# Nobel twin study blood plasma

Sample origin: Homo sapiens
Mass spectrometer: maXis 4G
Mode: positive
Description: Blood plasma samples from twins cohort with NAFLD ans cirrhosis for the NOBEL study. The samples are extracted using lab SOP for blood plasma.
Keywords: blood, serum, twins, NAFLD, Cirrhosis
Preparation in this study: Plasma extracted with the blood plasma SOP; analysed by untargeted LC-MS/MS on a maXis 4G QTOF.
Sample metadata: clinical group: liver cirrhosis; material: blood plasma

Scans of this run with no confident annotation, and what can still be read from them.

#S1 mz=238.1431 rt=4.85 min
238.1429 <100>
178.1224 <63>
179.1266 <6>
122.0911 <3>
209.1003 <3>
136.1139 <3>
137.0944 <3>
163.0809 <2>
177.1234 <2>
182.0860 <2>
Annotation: Likely formula C13H19NO3 ([M+H]+, ion C13H20NO3+). A better scan would help confirm this. (p = 0.79).
Fragment ions: m/z 178.1224 C11H16NO+ (C2H4O2 lost); m/z 238.1429 C13H20NO3+ precursor

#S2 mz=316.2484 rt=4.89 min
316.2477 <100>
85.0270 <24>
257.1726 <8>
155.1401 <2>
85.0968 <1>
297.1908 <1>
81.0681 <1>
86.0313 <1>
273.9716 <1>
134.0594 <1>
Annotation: Ion formula C17H34NO4+; adduct and structure open. A better scan would help confirm this.

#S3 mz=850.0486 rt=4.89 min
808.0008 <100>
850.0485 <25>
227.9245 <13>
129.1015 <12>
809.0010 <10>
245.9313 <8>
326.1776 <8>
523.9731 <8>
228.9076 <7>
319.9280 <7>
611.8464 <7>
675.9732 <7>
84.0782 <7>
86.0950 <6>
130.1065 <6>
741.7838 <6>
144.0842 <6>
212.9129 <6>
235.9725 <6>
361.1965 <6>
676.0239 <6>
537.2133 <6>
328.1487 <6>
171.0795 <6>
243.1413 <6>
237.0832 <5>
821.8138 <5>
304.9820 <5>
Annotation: Neutral losses: C3H6 to 808.0008. No confident formula. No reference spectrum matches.

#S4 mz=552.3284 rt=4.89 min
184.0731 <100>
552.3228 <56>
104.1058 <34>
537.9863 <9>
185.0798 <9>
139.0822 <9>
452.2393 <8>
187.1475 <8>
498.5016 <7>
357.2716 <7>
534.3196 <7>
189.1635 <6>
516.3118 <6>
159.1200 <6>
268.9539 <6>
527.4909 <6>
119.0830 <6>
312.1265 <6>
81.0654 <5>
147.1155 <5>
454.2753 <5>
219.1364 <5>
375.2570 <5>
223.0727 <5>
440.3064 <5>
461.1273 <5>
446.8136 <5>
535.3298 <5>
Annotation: Fragments with one fitting formula: 147.1155 C11H15+, 104.1058 C5H14NO+. Often a marker: 104.1058 (choline); isomers are possible. No confident formula. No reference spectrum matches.

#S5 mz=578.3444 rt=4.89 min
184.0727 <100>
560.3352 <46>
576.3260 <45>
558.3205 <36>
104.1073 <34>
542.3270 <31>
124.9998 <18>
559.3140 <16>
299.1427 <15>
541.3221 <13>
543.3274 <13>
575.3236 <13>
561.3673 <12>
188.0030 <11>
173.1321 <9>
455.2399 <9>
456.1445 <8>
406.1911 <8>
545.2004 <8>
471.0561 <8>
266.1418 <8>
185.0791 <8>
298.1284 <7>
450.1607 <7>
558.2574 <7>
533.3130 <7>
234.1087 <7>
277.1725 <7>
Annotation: Best ion formula, uncertain: C28H53NO9P+.

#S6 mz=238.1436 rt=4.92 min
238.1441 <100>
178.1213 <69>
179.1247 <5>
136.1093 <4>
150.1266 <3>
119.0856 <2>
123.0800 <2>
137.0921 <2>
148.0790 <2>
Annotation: Likely formula C13H19NO3 ([M+H]+, ion C13H20NO3+). A better scan would help confirm this. (p = 0.83).
Fragment ions: m/z 150.1266 C10H16N+ (C3H4O3 lost); m/z 178.1213 C11H16NO+ (C2H4O2 lost); m/z 238.1441 C13H20NO3+ precursor

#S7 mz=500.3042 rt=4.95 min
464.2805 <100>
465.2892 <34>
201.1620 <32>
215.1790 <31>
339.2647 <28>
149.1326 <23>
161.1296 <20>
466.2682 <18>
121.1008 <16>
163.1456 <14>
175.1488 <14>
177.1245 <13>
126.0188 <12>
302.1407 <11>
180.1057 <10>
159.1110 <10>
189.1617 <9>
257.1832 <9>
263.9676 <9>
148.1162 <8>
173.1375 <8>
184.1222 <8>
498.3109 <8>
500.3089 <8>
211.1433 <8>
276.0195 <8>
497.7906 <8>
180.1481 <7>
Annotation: Ion formula C26H46NO6S+; adduct and structure open. Class: Steroids and steroid derivatives. (p = 1.00).
Fragment ions: m/z 121.1008 C9H13+; m/z 126.0188 C5H4NO3+; m/z 149.1326 C11H17+; m/z 201.1620 C15H21+; m/z 215.1790 C16H23+; m/z 302.1407 C14H24NO4S+; m/z 464.2805 C26H42NO4S+ (2 H2O lost); m/z 465.2892 C26H43NO4S+•
Ranked candidates for C26H45NO6S [M+H]+: 0.26 Taurodeoxycholic acid, CC(CCC(=O)NCCS(=O)(=O)O)C1CCC2C3CCC4CC(O)CCC4(C)C3CC(O)C12C; 0.08 CC(CCC(=O)NCCS(=O)(=O)O)C1CCC2C1C(C)CC1C2C(O)CC2CC(O)CCC21C; 0.04 CC(CCC(=O)NCCS(=O)(=O)O)C1CCC2C3C(O)CC4C(O)CCCC4(C)C3CCC12C; 0.62 other

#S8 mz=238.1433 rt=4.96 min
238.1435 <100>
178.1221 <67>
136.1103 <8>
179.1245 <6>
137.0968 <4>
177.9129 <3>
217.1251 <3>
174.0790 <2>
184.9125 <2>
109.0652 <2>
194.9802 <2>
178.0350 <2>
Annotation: Likely formula C13H19NO3 ([M+H]+, ion C13H20NO3+). A better scan would help confirm this. (p = 0.79).
Fragment ions: m/z 178.1221 C11H16NO+ (C2H4O2 lost); m/z 238.1435 C13H20NO3+ precursor

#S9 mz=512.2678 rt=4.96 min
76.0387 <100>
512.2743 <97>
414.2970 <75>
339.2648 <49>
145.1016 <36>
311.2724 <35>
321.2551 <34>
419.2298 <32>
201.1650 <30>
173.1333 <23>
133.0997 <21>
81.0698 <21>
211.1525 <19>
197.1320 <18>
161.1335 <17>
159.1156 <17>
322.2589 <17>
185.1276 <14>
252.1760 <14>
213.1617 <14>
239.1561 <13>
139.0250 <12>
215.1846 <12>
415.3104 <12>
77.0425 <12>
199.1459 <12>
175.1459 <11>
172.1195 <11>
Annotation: Fragments with one fitting formula: 159.1156 C12H15+, 81.0698 C6H9+, 76.0387 C2H6NO2+. No confident formula. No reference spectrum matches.

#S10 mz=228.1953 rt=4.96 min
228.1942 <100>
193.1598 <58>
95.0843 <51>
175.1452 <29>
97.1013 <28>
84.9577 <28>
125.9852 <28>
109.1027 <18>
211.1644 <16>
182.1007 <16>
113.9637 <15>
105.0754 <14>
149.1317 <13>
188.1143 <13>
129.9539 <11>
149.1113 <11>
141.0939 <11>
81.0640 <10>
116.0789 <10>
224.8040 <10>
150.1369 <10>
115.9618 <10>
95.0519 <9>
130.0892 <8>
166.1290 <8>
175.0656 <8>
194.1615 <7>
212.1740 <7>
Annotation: Ion formula C13H26NO2+; adduct and structure open. Much of the strong signal is not assigned to this ion.

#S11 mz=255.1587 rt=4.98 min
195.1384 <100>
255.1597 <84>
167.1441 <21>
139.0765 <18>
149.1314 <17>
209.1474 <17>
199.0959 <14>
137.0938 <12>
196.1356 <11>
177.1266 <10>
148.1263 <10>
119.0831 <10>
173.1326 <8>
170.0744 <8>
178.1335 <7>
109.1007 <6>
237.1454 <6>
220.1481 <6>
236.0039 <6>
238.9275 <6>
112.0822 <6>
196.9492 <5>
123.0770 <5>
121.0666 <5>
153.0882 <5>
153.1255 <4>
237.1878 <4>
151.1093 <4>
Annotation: Neutral losses: C4H8 to 199.0959. Fragments with one fitting formula: 149.1314 C11H17+, 109.1007 C8H13+. No confident formula. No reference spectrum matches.

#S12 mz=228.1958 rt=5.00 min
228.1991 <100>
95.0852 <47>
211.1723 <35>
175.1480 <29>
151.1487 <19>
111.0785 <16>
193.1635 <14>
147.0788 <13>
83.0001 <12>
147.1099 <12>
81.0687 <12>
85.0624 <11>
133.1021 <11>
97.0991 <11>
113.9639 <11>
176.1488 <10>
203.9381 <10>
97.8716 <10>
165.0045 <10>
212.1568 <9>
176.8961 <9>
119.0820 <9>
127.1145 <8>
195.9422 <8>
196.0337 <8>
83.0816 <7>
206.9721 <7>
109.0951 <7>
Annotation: Fragments with one fitting formula: 95.0852 C7H11+. No confident formula. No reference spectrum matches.

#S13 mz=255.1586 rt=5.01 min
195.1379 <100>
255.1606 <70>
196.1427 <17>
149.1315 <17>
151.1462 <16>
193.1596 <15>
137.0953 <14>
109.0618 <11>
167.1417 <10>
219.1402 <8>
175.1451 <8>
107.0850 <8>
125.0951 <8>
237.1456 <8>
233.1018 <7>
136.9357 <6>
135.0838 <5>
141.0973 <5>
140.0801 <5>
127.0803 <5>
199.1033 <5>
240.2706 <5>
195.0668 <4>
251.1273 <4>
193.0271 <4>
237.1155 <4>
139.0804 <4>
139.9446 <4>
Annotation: Neutral losses: C2H4O2 to 195.1379. Formula candidates: C14H23O4+ (score 0.78, explains 40%). Top candidate: [M+H]+ of C14H22O4. Under C14H23O4+: main product ions: 195.1379 C12H19O2+, 167.1417 C11H19O+, 149.1315 C11H17+, 137.0953 C9H13O+, 125.0951 C8H13O+, 107.0850 C8H11+. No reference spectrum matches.

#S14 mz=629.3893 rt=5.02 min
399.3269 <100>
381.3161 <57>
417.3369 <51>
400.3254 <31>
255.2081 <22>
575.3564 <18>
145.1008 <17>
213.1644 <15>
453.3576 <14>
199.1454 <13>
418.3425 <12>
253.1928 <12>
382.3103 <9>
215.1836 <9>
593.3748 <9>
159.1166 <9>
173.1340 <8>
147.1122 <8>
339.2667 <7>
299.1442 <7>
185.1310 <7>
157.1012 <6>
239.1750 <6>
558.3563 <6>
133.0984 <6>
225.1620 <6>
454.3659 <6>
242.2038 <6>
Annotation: Best ion formula, uncertain: C33H57O11+. A better scan would help confirm this.

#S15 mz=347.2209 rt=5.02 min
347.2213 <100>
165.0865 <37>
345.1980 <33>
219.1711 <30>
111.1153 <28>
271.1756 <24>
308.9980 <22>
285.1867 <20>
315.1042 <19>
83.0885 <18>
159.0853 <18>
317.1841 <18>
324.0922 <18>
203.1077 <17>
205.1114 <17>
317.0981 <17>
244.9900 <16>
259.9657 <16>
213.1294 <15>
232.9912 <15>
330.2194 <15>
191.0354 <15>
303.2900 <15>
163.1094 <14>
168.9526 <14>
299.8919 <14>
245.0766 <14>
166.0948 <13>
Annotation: Ion formula C21H31O4+; adduct and structure open. A better scan would help confirm this. Much of the strong signal is not assigned to this ion.

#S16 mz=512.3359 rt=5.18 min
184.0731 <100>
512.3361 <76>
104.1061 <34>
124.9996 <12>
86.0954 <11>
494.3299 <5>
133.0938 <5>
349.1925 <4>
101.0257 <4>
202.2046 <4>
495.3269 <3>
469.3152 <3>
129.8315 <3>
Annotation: Fragments with one fitting formula: 104.1061 C5H14NO+, 86.0954 C5H12N+. Often a marker: 104.1061 (choline); isomers are possible. No confident formula. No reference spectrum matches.

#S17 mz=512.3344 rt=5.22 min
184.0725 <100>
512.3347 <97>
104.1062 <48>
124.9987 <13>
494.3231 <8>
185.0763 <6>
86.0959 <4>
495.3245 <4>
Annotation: A weak lead: LPC 16:0;O, C24H50NO8P, [M+H]+. (p = 0.97).
Fragment ions: m/z 104.1062 C5H14NO+; m/z 124.9987 C2H6O4P+; m/z 184.0725 C5H15NO4P+; m/z 494.3231 C24H49NO7P+ (H2O lost); m/z 512.3347 C24H51NO8P+ precursor

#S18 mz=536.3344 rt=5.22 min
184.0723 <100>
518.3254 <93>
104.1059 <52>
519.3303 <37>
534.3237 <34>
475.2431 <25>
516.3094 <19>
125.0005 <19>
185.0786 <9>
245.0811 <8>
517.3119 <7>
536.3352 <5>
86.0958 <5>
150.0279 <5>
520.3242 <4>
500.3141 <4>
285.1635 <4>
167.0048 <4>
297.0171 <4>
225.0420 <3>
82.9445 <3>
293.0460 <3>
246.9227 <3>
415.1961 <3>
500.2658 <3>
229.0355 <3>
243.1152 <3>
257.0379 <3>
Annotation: Ion formula C26H51NO8P+; adduct and structure open. A better scan would help confirm this.

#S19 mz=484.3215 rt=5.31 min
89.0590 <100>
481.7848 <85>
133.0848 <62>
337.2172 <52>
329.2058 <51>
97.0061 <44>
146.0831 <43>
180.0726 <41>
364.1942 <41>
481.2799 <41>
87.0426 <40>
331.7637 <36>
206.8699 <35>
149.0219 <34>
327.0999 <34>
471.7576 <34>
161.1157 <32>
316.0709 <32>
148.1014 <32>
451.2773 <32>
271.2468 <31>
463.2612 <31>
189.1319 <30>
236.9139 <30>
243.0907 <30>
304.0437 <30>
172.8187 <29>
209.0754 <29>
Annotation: Fragments with one fitting formula: 89.0590 C4H9O2+. Often a marker: 89.0590 (polyethylene glycol unit); isomers are possible. No confident formula. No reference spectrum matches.
